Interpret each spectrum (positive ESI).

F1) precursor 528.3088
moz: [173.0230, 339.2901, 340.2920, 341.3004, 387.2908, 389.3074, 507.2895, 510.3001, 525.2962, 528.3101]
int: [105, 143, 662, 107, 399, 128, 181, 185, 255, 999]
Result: Unassigned. Observed at 7.8 min.

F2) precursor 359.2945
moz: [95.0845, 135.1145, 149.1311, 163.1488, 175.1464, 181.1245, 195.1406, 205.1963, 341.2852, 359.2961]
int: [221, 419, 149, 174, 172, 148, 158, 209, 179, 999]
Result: Fragments with one fitting formula: 149.1311 C11H17+, 95.0845 C7H11+. Observed at 8.2 min.

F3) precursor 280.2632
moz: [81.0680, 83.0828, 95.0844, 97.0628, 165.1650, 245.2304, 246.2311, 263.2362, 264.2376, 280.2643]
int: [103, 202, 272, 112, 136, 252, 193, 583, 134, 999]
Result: Mass differences fit NH3 to 263.2362. Fragments with one fitting formula: 95.0844 C7H11+. Observed at 9.0 min.

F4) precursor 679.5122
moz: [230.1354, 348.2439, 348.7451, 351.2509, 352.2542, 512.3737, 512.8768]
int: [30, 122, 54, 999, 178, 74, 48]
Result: A weak lead: MG 16:1, C19H36O4, [2M+Na]+. This ion alone may not settle the call. Observed at 8.8 min.

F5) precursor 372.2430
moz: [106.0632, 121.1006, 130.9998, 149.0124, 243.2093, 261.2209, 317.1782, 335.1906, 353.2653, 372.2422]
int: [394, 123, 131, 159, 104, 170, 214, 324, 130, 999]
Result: Fragments with one fitting formula: 121.1006 C9H13+. Observed at 8.7 min.

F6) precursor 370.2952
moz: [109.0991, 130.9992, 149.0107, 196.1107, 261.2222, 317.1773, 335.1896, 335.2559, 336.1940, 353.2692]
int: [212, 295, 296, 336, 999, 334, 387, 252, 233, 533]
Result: Tentative composition C21H40NO4+. This scan alone may not settle the call. Observed at 8.6 min.

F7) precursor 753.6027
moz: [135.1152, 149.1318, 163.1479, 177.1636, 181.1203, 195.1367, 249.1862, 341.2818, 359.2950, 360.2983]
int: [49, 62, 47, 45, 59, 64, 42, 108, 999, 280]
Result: Tentative composition C48H81O6+. This scan alone may not settle the call. Observed at 8.2 min.

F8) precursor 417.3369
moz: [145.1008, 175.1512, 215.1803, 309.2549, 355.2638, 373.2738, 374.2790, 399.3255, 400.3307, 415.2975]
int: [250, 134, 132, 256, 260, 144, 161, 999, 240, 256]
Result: Composition C27H45O3+; not identified further. Observed at 8.2 min.

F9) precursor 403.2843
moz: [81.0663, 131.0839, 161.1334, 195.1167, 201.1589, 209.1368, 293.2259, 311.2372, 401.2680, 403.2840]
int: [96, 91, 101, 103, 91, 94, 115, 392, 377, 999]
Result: Composition C25H39O4+; not identified further. Observed at 9.0 min.

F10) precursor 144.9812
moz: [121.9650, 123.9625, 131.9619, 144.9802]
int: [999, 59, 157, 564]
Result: Reads as inorganic or metal-containing ion. Observed at 8.7 min.

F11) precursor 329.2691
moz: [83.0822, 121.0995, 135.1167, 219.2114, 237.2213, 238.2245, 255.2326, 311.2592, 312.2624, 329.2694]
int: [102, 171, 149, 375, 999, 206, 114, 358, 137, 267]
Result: Composition C19H37O4+; not identified further. This scan alone may not settle the call. Observed at 8.9 min.

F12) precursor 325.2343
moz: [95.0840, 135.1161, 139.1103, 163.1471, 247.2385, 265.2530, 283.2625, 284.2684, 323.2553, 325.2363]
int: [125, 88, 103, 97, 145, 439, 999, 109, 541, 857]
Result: Unknown. Observed at 8.6 min.

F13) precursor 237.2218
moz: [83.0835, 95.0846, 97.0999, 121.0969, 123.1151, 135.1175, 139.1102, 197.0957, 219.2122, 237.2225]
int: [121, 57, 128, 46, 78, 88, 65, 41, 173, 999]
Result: Fragments with one fitting formula: 95.0846 C7H11+. Observed at 8.9 min.

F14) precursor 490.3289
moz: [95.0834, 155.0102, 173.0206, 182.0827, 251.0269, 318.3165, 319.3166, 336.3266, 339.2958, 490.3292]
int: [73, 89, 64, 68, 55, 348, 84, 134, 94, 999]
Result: Tentative composition C25H49NO6P+. This scan alone may not settle the call. Observed at 8.3 min.

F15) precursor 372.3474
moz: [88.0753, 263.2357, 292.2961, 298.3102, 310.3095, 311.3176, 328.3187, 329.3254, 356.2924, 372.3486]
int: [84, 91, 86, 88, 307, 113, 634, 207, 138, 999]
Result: Fragments with one fitting formula: 88.0753 C4H10NO+. Observed at 8.4 min.

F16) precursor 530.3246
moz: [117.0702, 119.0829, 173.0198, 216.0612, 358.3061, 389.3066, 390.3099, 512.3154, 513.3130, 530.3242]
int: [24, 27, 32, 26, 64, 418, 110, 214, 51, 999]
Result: Composition C27H49NO7P+; not identified further. This scan alone may not settle the call. Observed at 8.0 min.

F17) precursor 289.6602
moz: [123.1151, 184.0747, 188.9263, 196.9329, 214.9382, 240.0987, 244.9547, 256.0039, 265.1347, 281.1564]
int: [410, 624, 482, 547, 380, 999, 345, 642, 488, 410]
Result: Not annotated. Observed at 7.9 min.

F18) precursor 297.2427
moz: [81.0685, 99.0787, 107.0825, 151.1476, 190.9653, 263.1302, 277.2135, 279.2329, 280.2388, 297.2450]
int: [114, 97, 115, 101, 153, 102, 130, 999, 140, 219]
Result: Composition C18H33O3+; not identified further. Observed at 8.3 min.

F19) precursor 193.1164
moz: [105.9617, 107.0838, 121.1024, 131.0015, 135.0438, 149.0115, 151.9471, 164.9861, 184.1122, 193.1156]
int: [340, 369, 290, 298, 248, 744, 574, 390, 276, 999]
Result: Unknown. Observed at 8.8 min.

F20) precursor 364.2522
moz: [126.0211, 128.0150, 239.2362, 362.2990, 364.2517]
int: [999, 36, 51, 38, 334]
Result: [M+H]+ of C18H37NO4S; a weak lead is Tau-C16:0, CCCCCCCCCCCCCCCC(=O)NCCS(=O)(=O)O or something close to it. This scan alone may not settle the call. Observed at 7.9 min.
Ranked candidates for C18H37NO4S [M+H]+: Tau-C16:0, CCCCCCCCCCCCCCCC(=O)NCCS(=O)(=O)O, p=31%; not listed, p=69%

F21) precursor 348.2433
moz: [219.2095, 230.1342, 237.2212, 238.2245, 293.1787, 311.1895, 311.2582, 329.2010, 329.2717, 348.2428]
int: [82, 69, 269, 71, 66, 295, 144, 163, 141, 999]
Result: No annotation. Observed at 8.9 min.

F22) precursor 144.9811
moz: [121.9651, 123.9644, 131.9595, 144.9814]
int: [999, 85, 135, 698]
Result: Reads as inorganic or metal-containing ion. Observed at 8.0 min.

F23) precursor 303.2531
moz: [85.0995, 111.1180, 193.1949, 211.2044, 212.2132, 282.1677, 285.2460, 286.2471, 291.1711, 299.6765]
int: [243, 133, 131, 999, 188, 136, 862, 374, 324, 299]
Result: A weak lead: MG 14:0, C17H34O4, [M+H]+. Observed at 8.6 min.

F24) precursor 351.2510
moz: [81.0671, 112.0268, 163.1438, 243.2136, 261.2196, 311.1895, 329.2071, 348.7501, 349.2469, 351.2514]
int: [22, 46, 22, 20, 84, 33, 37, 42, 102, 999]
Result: Fragments with one fitting formula: 163.1438 C7H19N2O2+. Observed at 8.7 min.

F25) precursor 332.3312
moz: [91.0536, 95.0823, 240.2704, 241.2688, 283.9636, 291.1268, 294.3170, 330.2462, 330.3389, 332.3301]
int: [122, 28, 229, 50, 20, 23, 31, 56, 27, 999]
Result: Tentative composition C23H42N+. Observed at 8.3 min.

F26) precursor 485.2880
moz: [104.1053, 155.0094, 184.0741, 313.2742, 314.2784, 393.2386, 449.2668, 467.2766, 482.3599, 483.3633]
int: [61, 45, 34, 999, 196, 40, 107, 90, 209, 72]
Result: Composition C22H46O9P+; not identified further. This scan alone may not settle the call. Observed at 7.9 min.

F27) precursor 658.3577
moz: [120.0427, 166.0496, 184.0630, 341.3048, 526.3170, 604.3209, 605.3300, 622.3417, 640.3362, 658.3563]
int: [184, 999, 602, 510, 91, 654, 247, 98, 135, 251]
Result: Not annotated. Observed at 8.3 min.

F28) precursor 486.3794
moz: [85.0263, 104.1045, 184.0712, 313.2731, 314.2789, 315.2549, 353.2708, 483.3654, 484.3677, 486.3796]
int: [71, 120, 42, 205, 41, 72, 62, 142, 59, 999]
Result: No annotation. Observed at 7.8 min.

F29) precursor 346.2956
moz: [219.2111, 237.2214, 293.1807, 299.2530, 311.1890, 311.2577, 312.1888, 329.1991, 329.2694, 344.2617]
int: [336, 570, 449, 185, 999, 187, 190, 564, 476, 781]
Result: Mass differences fit H2O + NH3 to 311.2577. Observed at 9.0 min.

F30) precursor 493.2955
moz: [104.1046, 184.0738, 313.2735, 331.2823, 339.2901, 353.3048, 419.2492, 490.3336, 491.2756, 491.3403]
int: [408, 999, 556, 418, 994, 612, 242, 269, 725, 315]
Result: Unknown. Observed at 8.2 min.

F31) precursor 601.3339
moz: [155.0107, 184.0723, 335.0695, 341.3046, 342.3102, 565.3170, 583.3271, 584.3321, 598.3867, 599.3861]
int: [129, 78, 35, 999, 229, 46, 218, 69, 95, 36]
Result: Probably LPI 18:0, C27H53O12P, as [M+H]+. Observed at 8.3 min.

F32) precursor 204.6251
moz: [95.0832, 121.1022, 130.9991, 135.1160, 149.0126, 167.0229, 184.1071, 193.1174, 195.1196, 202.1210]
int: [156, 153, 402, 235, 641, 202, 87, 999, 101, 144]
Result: No annotation. Observed at 8.8 min.

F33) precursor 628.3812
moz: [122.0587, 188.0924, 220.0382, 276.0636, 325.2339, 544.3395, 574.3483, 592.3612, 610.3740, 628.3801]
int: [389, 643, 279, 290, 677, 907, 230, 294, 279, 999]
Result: Mass differences fit 3 H2O to 574.3483. Observed at 8.4 min.

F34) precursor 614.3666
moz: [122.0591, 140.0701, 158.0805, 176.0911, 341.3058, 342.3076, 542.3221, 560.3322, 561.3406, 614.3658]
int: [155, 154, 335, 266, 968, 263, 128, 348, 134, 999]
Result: Mass differences fit 3 H2O to 560.3322. Fragments with one fitting formula: 158.0805 C7H12NO3+, 140.0701 C7H10NO2+. Observed at 8.3 min.

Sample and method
Species: Mus musculus
MS platform: maXis
Preparation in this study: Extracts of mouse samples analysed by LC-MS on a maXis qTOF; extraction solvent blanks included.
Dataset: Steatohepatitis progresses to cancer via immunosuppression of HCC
Keywords: HCC, NAFLD, NASH
MassIVE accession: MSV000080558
